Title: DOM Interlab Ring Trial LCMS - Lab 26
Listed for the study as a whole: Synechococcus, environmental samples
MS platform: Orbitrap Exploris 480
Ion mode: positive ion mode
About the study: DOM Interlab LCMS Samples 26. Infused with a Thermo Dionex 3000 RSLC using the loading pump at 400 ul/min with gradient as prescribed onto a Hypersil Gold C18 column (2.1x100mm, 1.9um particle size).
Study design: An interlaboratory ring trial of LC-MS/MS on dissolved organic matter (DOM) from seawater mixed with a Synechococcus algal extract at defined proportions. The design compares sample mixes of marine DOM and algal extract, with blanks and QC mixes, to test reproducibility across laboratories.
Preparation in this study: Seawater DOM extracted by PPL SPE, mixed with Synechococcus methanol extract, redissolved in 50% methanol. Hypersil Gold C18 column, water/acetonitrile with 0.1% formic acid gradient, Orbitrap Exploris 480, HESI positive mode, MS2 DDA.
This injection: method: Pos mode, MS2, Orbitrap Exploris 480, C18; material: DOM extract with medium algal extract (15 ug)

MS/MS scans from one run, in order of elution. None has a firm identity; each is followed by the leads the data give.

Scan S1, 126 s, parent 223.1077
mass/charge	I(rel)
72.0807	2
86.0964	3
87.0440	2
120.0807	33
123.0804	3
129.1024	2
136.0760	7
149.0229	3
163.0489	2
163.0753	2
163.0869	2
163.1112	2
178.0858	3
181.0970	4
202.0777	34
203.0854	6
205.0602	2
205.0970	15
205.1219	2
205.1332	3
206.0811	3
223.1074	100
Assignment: Mass differences fit H2O to 205.0970, C2H2O to 181.0970. Fragments: 205.0970 C11H13N2O2+, 181.0970 C9H13N2O2+, 136.0760 C8H10NO+, 120.0807 C8H10N+. Tentative composition C11H15N2O3+.

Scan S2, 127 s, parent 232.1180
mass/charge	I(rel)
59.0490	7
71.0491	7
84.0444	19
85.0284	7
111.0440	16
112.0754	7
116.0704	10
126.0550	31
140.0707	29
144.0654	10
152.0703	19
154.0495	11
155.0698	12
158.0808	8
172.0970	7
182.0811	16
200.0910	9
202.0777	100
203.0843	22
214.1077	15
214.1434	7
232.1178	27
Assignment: Mass differences fit H2O to 214.1077. Assigned ions: 182.0811 C9H12NO3+, 152.0703 C8H10NO2+, 140.0707 C7H10NO2+, 126.0550 C6H8NO2+, 111.0440 C6H7O2+, 84.0444 C4H6NO+. Tentative composition C10H18NO5+.

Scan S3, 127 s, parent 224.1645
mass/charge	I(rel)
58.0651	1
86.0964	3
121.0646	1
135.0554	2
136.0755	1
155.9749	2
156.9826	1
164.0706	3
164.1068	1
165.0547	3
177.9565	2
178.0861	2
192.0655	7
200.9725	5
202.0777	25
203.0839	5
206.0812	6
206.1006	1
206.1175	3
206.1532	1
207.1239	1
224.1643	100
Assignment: Tentative composition C13H22NO2+. The call may need more than this one scan.

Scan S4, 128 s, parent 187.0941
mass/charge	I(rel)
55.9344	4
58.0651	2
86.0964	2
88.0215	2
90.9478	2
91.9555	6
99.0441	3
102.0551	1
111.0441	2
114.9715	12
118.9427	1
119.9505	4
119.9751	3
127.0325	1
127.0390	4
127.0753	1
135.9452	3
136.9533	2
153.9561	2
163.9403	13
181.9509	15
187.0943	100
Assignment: Reads as inorganic or metal-containing ion.

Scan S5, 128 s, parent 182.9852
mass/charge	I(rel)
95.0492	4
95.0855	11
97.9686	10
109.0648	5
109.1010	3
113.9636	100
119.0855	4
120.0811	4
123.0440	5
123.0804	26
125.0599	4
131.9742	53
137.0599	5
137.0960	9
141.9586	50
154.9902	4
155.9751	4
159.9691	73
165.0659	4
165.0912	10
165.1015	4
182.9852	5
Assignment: Reads as inorganic or metal-containing ion. This scan alone may not settle the call.

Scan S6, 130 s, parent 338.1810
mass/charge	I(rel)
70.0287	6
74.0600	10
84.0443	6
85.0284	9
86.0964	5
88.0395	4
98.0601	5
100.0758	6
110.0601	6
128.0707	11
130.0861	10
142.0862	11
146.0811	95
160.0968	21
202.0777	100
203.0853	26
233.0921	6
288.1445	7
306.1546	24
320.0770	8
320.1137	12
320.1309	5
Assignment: Mass differences fit CH4O to 306.1546. Tentative composition C14H28NO8+. The call may need more than this one scan.

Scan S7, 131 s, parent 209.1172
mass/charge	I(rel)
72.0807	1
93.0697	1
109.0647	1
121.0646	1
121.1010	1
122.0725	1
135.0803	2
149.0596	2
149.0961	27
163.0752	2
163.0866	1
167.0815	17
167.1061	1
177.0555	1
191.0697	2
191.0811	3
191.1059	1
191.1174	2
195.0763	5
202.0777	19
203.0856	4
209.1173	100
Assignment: Mass differences fit C2H4O2 to 149.0961. Peaks explained: 149.0961 C10H13O+, 149.0596 C9H9O2+. Ion C12H17O3+, likely [M+H]+ of C12H16O3; structure open.

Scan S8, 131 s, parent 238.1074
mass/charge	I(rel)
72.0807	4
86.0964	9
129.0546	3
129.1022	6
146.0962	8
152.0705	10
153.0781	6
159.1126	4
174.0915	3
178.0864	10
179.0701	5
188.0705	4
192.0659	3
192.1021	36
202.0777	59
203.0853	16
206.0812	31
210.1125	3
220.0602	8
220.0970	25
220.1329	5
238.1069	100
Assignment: Mass differences fit H2O to 220.0970, CH4O to 206.0812, CH2O2 to 192.1021, C2H4O2 to 178.0864. Peaks explained: 220.0970 C12H14NO3+, 206.0812 C11H12NO3+, 192.1021 C11H14NO2+, 152.0705 C8H10NO2+. Ion formula C12H16NO4+; adduct and structure open.

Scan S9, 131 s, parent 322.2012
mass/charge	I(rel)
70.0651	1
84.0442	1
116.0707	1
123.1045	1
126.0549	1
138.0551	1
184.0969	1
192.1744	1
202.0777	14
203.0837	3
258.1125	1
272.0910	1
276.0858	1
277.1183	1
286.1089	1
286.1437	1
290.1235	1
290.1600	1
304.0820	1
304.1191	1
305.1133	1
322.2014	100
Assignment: Small ions: 138.0551 C7H8NO2+, 84.0442 C4H6NO+, 70.0651 C4H8N+. No formula scored well. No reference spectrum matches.

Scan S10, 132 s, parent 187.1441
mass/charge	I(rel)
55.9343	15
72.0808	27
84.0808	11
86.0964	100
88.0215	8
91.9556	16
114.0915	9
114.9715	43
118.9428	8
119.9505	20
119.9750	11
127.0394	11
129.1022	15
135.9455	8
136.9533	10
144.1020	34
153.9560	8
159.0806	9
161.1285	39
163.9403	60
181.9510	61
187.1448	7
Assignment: Tentative composition C9H19N2O2+. Possibly formed in the source.

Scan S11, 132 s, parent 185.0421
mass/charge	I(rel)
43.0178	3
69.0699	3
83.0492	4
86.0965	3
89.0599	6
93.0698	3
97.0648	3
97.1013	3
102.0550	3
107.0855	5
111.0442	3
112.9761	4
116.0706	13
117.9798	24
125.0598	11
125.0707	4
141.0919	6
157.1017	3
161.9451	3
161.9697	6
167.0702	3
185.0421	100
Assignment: Small ions: 89.0599 C4H9O2+, 83.0492 C5H7O+, 43.0178 C2H3O+. No formula scored well. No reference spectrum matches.

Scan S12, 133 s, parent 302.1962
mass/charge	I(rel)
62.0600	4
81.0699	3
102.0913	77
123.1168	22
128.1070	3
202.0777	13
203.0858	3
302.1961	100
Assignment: Peaks explained: 123.1168 C9H15+, 102.0913 C5H12NO+, 81.0699 C6H9+, 62.0600 C2H8NO+. Tentatively CC1(C)CC(OC(=O)CCC(=O)O)CC(C)(C)N1CCO (C15H27NO5, [M+H]+).
Possible structures for C15H27NO5 [M+H]+ (probability): CC1(C)CC(OC(=O)CCC(=O)O)CC(C)(C)N1CCO: 0.64; CC1(C)CC(O)CC(C)(C)N1CCOC(=O)CCC(=O)O: 0.05; CCON1C(C)(C)CC(OC(=O)CCC(=O)O)CC1(C)C: 0.04; CC(O)N1C(C)(C)CC(OC(=O)CCC(=O)O)CC1(C)C: 0.03; other: 0.24

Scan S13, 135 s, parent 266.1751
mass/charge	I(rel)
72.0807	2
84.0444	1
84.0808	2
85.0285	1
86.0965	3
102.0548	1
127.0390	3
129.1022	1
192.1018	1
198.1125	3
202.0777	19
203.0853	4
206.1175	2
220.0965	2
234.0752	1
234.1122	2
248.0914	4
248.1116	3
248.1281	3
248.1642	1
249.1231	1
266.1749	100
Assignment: Mass differences fit C5H8 to 198.1125. Tentative composition C15H24NO3+. The call may need more than this one scan.

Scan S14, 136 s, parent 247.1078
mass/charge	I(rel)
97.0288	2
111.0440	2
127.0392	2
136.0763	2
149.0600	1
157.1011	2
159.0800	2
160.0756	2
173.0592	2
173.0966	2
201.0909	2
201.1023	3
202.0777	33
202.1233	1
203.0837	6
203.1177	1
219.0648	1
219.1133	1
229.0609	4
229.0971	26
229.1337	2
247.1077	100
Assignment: Mass differences fit H2O to 229.0971. Peaks explained: 229.0971 C13H13N2O2+, 201.1023 C12H13N2O+, 173.0966 C12H13O+, 111.0440 C6H7O2+. Tentative composition C13H15N2O3+.

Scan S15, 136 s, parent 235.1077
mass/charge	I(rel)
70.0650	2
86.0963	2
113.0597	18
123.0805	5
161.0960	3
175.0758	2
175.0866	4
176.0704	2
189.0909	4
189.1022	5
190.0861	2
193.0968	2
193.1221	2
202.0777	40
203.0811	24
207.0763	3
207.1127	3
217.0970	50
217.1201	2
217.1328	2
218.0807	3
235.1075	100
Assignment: Mass differences fit H2O to 217.0970. Assigned ions: 217.0970 C12H13N2O2+, 123.0805 C8H11O+, 113.0597 C6H9O2+. Ion C12H15N2O3+, likely [M+H]+ of C12H14N2O3; structure open.

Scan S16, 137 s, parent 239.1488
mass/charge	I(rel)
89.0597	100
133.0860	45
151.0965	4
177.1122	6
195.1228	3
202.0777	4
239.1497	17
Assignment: Main product ions: 177.1122 C8H17O4+, 151.0965 C6H15O4+, 133.0860 C6H13O3+, 89.0597 C4H9O2+. Likely pentaethylene glycol, OCCOCCOCCOCCOCCO (C10H22O6, [M+H]+). Likely class: Organooxygen compounds.
Possible structures for C10H22O6 [M+H]+ (probability): pentaethylene glycol, OCCOCCOCCOCCOCCO: 0.90; other: 0.10

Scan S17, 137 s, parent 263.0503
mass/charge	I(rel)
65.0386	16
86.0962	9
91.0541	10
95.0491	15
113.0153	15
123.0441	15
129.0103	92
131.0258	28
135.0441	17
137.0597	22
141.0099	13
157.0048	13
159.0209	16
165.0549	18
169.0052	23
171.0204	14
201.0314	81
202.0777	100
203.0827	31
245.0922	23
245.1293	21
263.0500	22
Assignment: Small ions: 137.0597 C8H9O2+, 123.0441 C7H7O2+, 95.0491 C6H7O+, 91.0541 C7H7+, 65.0386 C5H5+. No formula scored well. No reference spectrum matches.

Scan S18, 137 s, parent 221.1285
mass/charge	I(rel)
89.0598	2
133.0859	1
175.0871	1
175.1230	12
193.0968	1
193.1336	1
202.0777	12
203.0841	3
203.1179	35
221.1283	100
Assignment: Mass differences fit H2O to 203.1179, CH2O2 to 175.1230. Main product ions: 203.1179 C12H15N2O+, 175.1230 C11H15N2+. Ion C12H17N2O2+, likely [M+H]+ of C12H16N2O2; structure open.

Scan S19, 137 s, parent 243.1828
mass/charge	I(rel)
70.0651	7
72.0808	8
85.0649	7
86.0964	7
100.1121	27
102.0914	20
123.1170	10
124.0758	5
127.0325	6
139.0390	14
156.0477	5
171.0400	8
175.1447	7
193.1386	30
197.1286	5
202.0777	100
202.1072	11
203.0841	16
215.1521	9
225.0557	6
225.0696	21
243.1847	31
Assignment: Small ions: 123.1170 C9H15+, 102.0914 C5H12NO+, 100.1121 C6H14N+, 86.0964 C5H12N+, 72.0808 C4H10N+. No formula scored well. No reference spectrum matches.

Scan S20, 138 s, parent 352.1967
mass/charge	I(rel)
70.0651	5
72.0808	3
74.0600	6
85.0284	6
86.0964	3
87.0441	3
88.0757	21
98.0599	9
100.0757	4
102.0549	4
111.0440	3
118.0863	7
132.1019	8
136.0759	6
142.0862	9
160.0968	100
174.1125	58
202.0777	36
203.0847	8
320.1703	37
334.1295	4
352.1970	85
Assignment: Mass differences fit CH4O to 320.1703. Peaks explained: 174.1125 C8H16NO3+, 160.0968 C7H14NO3+. Ion C15H30NO8+, likely [M+H]+ of C15H29NO8; structure open.

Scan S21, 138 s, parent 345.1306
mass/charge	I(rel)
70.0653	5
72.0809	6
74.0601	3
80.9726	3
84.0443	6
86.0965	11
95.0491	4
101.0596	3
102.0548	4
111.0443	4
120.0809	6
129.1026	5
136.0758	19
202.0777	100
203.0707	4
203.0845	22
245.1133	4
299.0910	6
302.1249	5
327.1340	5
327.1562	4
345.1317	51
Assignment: Small ions: 136.0758 C8H10NO+, 120.0809 C8H10N+, 86.0965 C5H12N+, 84.0443 C4H6NO+, 72.0809 C4H10N+. No formula scored well. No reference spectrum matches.

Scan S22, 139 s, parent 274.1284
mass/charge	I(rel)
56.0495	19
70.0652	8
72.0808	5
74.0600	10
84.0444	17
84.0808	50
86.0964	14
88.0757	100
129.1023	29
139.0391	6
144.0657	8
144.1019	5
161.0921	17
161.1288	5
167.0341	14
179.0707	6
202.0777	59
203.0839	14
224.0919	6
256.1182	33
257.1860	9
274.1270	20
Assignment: Mass differences fit H2O to 256.1182. Small ions: 129.1023 C6H13N2O+, 88.0757 C4H10NO+, 84.0808 C5H10N+, 84.0444 C4H6NO+, 56.0495 C3H6N+. No formula scored well. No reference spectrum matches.
